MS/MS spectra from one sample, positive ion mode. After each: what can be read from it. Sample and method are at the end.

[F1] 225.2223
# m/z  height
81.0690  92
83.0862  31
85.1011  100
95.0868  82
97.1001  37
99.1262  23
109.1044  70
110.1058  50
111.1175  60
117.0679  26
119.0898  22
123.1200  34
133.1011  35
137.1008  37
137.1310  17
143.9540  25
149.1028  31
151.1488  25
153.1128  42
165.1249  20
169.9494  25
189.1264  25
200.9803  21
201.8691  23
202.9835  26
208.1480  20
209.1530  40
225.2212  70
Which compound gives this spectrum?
Best ion formula, uncertain: C15H29O+. RT 441 s.

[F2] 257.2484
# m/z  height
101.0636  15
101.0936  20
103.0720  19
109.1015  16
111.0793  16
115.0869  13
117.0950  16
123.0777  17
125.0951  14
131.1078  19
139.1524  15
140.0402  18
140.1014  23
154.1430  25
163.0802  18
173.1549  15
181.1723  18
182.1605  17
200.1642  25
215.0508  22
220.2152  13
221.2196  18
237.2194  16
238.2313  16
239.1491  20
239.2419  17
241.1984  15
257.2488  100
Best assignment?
Best ion formula, uncertain: C16H33O2+. Some main peaks are unassigned, so the spectrum may be mixed. RT 454 s.

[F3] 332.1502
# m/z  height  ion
76.8746  3
83.0835  4
98.9780  4
105.0355  8  C7H5O+
111.0851  3
111.1186  4  C8H15+
133.0849  4
136.0554  4
149.0611  100  C9H9O2+ loss of C9H13NO3
150.0619  20
151.0707  4
163.1461  3
167.1390  3
193.0618  4
239.2377  5
240.2486  4
241.2043  3
243.1348  3
257.2423  3
276.2791  3
292.2450  4
297.2107  4
313.2727  13
314.1882  7
314.2784  4
315.1227  4
315.2357  4
330.1778  4
What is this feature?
Best ion formula, uncertain: C18H22NO5+. Estimated probability 0.53. RT 444 s.

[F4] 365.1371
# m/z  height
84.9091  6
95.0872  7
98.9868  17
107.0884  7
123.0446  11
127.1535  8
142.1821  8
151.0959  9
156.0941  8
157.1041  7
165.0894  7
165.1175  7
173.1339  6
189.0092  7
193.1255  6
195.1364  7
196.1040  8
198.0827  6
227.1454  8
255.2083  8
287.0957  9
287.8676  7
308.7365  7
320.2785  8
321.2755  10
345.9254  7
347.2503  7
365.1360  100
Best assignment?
Best ion formula, uncertain: C20H22NaO5+. Another ion of the same compound would help confirm this. RT 454 s.

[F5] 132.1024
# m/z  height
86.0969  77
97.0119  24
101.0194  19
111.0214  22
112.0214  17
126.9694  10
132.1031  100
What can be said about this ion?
Composition C6H14NO2+; not identified further. A better scan would help confirm this. RT 457 s.

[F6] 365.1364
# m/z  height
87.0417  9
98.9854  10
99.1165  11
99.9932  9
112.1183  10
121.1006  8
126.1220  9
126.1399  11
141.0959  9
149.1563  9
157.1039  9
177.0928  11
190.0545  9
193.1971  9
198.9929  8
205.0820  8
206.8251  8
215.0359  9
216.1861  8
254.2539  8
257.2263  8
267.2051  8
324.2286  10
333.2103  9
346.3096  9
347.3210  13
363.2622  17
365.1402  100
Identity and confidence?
Best ion formula, uncertain: C20H22NaO5+. Another ion of the same compound would help confirm this. RT 447 s.

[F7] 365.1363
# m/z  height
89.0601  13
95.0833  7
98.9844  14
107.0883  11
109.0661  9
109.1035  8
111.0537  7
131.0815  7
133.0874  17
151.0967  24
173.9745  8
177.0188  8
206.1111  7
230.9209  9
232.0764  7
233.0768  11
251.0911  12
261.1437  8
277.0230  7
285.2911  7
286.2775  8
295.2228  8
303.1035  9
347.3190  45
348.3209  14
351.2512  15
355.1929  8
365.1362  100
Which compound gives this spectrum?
Best ion formula, uncertain: C20H22NaO5+. Another ion of the same compound would help confirm this. RT 445 s.

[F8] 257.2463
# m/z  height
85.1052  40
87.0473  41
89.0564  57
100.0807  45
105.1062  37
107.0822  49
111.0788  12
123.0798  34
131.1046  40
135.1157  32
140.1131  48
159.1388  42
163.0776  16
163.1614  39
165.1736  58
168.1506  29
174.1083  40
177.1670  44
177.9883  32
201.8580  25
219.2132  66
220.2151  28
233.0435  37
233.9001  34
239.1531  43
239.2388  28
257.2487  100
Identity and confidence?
Best ion formula, uncertain: C16H33O2+. A better scan would help confirm this. Some main peaks are unassigned, so the spectrum may be mixed. RT 455 s.

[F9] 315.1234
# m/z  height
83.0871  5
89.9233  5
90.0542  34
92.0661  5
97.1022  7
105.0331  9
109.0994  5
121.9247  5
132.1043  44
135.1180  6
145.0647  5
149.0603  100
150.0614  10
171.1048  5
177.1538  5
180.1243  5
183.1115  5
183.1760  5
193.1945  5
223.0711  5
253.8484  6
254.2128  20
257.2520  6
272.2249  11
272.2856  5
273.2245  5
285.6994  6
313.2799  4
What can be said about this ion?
[M+H]+ of C18H18O5; a weak lead is Diethylene glycol dibenzoate, O=C(OCCOCCOC(=O)c1ccccc1)c1ccccc1 or something close to it. RT 455 s.

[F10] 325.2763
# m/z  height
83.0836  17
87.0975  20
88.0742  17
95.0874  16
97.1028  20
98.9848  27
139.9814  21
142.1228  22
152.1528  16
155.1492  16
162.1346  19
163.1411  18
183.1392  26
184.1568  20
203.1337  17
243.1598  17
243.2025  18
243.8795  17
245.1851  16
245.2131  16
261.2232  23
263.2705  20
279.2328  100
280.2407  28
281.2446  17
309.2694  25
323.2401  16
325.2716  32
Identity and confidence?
Best ion formula, uncertain: C20H37O3+. Some main peaks are unassigned, so the spectrum may be mixed. RT 454 s.

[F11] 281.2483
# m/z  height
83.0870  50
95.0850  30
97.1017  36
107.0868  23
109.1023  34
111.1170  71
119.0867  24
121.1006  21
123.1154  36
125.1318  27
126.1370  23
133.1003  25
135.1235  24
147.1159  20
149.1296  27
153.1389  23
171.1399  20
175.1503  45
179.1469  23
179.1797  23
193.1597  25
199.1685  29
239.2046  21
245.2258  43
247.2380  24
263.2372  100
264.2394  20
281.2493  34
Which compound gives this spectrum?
Composition C18H33O2+; not identified further. RT 441 s.

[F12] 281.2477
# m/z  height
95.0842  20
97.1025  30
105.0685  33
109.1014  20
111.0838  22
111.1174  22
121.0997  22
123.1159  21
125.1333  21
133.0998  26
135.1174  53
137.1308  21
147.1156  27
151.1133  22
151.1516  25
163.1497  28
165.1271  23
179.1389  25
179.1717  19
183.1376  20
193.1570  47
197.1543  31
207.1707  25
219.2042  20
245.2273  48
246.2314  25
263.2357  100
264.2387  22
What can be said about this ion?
Composition C18H33O2+; not identified further. RT 449 s.

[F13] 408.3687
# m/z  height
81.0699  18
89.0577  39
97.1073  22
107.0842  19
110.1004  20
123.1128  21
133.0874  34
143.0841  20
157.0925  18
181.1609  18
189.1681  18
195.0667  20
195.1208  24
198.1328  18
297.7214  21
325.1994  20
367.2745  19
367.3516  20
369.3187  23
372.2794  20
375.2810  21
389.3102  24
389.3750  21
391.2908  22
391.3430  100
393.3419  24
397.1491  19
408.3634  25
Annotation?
Best ion formula, uncertain: C22H50NO5+. A better scan would help confirm this. Some main peaks are unassigned, so the spectrum may be mixed. RT 446 s.

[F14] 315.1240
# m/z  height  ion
83.0907  4
85.1051  4
90.0549  19
95.0890  4
105.0350  19  C7H5O+
121.1011  4  C9H13+ loss of C9H6O5
125.1304  3
126.8732  3
132.1035  28
132.1305  4
133.1035  4
133.8660  4
138.1012  5
149.0600  100  C9H9O2+ loss of C9H10O3
150.0633  6
173.1363  4
183.1382  4
199.1835  3
225.1869  3
239.2323  3
254.2125  5
272.2228  10
294.2295  4
295.3182  4
296.2619  6
297.2411  3
303.2418  3
313.2738  6
What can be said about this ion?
Tentatively Diethylene glycol dibenzoate, O=C(OCCOCCOC(=O)c1ccccc1)c1ccccc1 (C18H18O5, [M+H]+). Estimated probability 0.54. RT 458 s.
Candidates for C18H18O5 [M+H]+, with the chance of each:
  Diethylene glycol dibenzoate, O=C(OCCOCCOC(=O)c1ccccc1)c1ccccc1, p=0.54
  other, p=0.46

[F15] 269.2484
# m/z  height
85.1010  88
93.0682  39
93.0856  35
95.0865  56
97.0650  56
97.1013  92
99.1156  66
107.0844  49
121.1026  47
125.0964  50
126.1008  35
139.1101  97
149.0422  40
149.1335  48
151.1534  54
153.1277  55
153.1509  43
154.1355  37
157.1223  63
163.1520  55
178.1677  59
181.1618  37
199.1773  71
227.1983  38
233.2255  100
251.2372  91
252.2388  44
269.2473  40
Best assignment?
Best ion formula, uncertain: C17H33O2+. RT 447 s.

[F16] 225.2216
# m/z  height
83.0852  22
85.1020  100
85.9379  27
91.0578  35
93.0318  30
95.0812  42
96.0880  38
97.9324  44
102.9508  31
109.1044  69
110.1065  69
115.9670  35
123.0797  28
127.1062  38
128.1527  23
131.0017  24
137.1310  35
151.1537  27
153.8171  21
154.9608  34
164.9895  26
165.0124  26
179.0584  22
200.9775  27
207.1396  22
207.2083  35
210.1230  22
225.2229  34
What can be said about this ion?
Composition C15H29O+; not identified further. A better scan would help confirm this. Some main peaks are unassigned, so the spectrum may be mixed. RT 443 s.

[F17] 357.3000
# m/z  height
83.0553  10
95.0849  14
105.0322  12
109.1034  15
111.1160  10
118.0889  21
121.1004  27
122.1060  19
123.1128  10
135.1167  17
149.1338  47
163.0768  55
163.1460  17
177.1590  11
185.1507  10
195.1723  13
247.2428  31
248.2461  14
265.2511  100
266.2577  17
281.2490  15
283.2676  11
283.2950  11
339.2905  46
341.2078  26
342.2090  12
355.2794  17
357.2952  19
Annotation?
Best ion formula, uncertain: C21H41O4+. RT 445 s.

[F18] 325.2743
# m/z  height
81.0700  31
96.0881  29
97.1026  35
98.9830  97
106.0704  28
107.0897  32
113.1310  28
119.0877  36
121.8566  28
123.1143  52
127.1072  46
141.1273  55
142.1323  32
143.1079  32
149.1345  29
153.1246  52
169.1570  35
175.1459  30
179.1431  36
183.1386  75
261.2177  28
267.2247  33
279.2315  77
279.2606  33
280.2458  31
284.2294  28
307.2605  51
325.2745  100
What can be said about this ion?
Best ion formula, uncertain: C20H37O3+. A better scan would help confirm this. Some main peaks are unassigned, so the spectrum may be mixed. RT 452 s.

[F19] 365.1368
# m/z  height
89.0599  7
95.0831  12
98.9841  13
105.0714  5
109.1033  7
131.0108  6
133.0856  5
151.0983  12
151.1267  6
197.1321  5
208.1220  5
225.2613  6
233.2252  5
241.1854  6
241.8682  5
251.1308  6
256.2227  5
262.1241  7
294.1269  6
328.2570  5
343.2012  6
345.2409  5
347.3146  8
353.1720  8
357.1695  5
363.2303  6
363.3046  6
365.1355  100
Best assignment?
Composition C20H22NaO5+; not identified further. Another ion of the same compound would help confirm this. RT 450 s.

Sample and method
Organism or sample type: Homo sapiens
Instrument: maXis
Study design: Skin and body-site metabolomes of human volunteers (surfers) sampled at several body sites. Each volunteer was swabbed at up to nine body sites, allowing comparison of metabolite profiles between body sites.
Preparation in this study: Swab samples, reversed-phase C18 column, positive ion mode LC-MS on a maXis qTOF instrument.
Sample metadata: method: C18 column, positive mode, maXis; material: swab, eye
Study: Surferbiome Morocco
